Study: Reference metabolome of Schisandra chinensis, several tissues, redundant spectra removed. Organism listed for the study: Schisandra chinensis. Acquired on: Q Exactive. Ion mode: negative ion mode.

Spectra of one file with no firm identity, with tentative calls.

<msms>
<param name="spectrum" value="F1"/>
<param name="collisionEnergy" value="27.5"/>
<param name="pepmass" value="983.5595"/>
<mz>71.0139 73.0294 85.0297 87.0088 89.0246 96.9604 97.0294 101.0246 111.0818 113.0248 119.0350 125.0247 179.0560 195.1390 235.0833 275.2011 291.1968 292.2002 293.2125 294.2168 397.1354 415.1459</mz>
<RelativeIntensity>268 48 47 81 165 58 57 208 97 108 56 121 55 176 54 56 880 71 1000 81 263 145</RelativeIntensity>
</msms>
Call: Low-mass fragments fit 125.0247 C6H5O3-, 119.0350 C4H7O4-, 113.0248 C5H5O3-, 111.0818 C7H11O-, 101.0246 C4H5O3-, 97.0294 C5H5O2-, 89.0246 C3H5O3-, 87.0088 C3H3O3-, 71.0139 C3H3O2-. No confident formula. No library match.

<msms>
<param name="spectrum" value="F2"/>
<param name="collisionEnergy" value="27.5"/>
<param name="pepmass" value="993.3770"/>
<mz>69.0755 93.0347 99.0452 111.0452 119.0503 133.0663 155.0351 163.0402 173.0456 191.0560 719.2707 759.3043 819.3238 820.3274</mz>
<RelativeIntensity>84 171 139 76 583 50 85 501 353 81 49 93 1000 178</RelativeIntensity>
<ann>"" "C6H5O-" "C5H7O2-" "C6H7O2-" "C8H7O-" "C9H9O-" "C7H7O4-" "C9H7O3-" "C7H9O5-" "C7H11O6-" "C39H43O13-" "C42H47O13-" "C44H51O15-" ""</ann>
</msms>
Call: Ion formula probably C51H61O20-.

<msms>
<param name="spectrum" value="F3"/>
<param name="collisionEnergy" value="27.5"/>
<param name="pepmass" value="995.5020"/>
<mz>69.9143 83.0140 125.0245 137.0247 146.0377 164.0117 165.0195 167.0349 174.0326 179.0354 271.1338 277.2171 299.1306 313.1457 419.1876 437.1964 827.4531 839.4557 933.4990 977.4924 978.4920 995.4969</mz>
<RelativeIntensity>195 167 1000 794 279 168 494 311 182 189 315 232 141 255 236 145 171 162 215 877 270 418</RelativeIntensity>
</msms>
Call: Neutral losses: H2O to 977.4924. Low-mass fragments fit 125.0245 C6H5O3-, 83.0140 C4H3O2-. No confident formula. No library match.
